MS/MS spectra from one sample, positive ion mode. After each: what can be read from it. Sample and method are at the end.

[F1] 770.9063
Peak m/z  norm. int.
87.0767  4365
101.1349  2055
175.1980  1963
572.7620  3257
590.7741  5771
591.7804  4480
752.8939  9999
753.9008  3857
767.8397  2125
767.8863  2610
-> Neutral losses: H2O to 752.8939. RT 9.6 min.

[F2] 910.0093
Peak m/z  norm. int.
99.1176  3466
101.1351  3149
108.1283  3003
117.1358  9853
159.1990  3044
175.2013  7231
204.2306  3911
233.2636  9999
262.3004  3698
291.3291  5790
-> Fragments with one fitting formula: 99.1176 C7H15+. RT 9.6 min.

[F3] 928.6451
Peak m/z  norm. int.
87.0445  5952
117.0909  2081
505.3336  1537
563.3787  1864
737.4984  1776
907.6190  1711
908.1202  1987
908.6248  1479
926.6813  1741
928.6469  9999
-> Fragments with one fitting formula: 87.0445 C4H7O2+. RT 9.6 min.

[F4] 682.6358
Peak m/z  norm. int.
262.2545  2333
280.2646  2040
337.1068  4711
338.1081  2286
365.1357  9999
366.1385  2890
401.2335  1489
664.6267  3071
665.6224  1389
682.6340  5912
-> The ion is C42H84NO5+. RT 9.7 min.

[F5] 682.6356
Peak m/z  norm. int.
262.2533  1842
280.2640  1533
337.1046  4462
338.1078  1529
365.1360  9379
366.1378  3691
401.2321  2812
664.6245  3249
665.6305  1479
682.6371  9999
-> The ion is C42H84NO5+. RT 9.7 min.

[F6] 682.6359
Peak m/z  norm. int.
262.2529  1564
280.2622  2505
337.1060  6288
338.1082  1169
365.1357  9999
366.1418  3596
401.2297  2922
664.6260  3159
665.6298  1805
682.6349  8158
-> The ion is C42H84NO5+. RT 9.7 min.

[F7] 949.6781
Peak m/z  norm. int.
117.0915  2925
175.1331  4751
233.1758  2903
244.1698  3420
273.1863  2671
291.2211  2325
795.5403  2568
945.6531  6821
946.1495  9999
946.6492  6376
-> Fragments with one fitting formula: 117.0915 C6H13O2+. RT 9.7 min.

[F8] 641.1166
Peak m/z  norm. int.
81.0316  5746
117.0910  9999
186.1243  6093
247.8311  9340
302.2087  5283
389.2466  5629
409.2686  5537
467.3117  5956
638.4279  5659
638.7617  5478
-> Tentative composition C30H25O16+. A better scan would help confirm this. Much of the strong signal is not assigned to this ion. RT 9.7 min.

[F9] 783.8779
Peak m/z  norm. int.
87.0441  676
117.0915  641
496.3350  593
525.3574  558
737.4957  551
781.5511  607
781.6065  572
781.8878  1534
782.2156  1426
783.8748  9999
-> Fragments with one fitting formula: 117.0915 C6H13O2+, 87.0441 C4H7O2+. RT 9.7 min.

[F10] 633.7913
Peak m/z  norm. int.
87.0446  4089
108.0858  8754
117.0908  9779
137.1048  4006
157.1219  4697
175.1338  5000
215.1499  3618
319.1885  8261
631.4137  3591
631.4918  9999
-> Fragments with one fitting formula: 87.0446 C4H7O2+. RT 9.8 min.

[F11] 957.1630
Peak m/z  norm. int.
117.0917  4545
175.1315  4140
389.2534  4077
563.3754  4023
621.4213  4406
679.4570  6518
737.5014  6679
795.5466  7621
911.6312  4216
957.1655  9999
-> Fragments with one fitting formula: 117.0917 C6H13O2+. RT 9.8 min.

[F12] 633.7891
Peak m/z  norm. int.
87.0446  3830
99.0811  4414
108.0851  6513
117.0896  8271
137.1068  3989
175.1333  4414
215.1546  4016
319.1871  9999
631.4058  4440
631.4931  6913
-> Fragments with one fitting formula: 137.1068 C8H13N2+, 99.0811 C6H11O+, 87.0446 C4H7O2+. RT 9.8 min.

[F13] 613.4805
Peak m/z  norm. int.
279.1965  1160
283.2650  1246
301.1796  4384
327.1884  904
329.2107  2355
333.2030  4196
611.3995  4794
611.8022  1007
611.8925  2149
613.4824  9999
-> Tentative composition C39H65O5+. A better scan would help confirm this. RT 9.8 min.

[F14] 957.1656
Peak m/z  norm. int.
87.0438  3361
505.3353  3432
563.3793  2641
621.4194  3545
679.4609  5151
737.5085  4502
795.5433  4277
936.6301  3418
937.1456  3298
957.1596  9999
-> Fragments with one fitting formula: 87.0438 C4H7O2+. RT 9.8 min.

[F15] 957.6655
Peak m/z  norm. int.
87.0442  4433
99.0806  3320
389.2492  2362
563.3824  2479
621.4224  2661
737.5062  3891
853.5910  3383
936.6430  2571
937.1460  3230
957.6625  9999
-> Fragments with one fitting formula: 99.0806 C6H11O+, 87.0442 C4H7O2+. RT 9.8 min.

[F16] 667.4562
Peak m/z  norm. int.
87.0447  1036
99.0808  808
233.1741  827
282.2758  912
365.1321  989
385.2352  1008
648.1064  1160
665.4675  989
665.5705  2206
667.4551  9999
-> Fragments with one fitting formula: 99.0808 C6H11O+, 87.0447 C4H7O2+. RT 9.8 min.

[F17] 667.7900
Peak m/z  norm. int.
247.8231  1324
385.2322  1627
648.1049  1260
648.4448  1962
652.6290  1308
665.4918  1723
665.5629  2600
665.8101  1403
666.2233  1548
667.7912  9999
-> Reads as inorganic or metal-containing ion. A better scan would help confirm this. Estimated probability 0.71. RT 9.9 min.

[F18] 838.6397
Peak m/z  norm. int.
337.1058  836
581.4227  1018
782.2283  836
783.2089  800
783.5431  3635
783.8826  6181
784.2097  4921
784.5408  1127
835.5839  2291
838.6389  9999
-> Tentative composition C46H89NNaO10+. This ion alone may not settle the call. Much of the strong signal is not assigned to this ion. RT 9.9 min.

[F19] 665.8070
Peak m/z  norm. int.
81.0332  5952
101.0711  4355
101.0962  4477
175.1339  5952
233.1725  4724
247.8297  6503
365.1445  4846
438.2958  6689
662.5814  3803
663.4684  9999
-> Reads as inorganic or metal-containing ion. A better scan would help confirm this. Estimated probability 0.78. RT 9.9 min.

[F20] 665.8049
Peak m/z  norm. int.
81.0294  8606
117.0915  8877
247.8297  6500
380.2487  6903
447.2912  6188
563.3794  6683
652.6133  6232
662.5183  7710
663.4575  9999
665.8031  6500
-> Reads as inorganic or metal-containing ion. A better scan would help confirm this. Estimated probability 0.78. RT 9.9 min.

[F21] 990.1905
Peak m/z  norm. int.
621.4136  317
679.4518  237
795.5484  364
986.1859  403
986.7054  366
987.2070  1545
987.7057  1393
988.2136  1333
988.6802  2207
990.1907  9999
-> Unknown. RT 9.9 min.

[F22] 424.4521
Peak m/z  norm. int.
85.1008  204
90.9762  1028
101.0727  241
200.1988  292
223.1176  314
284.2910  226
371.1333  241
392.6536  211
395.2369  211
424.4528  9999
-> Tentative composition C28H58NO+. A better scan would help confirm this. RT 9.9 min.

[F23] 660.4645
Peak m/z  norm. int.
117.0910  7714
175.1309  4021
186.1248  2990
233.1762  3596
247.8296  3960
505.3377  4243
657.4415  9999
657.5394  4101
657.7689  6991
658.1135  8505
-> Fragments with one fitting formula: 117.0910 C6H13O2+. RT 9.9 min.

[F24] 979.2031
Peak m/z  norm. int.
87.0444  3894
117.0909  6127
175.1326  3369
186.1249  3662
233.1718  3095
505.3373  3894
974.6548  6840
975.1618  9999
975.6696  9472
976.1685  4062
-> Fragments with one fitting formula: 117.0909 C6H13O2+, 87.0444 C4H7O2+. RT 10.0 min.

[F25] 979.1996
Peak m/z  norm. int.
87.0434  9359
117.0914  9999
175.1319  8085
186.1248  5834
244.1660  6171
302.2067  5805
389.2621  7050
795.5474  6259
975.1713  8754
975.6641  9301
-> Fragments with one fitting formula: 117.0914 C6H13O2+, 87.0434 C4H7O2+. RT 10.0 min.

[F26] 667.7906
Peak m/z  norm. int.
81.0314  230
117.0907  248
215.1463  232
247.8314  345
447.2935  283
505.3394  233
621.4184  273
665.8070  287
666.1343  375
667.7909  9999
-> Reads as inorganic or metal-containing ion. A better scan would help confirm this. Estimated probability 0.78. RT 10.0 min.

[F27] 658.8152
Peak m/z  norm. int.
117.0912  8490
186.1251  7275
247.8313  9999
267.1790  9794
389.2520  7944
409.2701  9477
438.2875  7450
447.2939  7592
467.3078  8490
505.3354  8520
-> Fragments with one fitting formula: 117.0912 C6H13O2+. RT 10.0 min.

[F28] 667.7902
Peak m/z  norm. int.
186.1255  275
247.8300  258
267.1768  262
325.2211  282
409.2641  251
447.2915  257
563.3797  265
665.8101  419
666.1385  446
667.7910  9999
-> Reads as inorganic or metal-containing ion. A better scan would help confirm this. Estimated probability 0.78. RT 10.0 min.

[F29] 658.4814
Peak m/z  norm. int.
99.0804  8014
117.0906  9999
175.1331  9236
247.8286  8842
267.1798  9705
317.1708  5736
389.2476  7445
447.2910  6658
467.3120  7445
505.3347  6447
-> Fragments with one fitting formula: 99.0804 C6H11O+. Formula candidates: C35H68N3O6S+ (score 0.10, explains 75%). RT 10.0 min.

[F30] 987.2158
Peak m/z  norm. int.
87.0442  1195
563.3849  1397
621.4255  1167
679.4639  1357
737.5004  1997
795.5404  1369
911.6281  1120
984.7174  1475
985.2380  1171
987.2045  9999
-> Fragments with one fitting formula: 87.0442 C4H7O2+. RT 10.1 min.

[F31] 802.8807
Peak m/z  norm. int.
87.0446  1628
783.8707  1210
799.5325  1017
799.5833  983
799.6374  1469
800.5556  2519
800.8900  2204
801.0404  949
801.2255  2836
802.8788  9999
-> Fragments with one fitting formula: 87.0446 C4H7O2+. RT 10.1 min.

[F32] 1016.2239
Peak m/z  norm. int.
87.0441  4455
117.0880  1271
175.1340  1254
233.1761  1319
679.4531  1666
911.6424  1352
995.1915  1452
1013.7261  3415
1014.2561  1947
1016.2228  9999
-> Fragments with one fitting formula: 87.0441 C4H7O2+. RT 10.2 min.

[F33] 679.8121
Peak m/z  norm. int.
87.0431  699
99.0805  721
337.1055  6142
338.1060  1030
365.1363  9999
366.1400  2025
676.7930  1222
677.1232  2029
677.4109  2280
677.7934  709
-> Fragments with one fitting formula: 99.0805 C6H11O+, 87.0431 C4H7O2+. RT 10.2 min.

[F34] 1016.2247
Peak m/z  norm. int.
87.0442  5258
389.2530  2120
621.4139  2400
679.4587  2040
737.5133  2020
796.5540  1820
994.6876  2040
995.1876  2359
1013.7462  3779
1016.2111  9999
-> Fragments with one fitting formula: 87.0442 C4H7O2+. RT 10.2 min.

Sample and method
Organism or sample type: Homo sapiens
Mass spectrometer: maXis
Material: feces
Project: Danone fermentation study
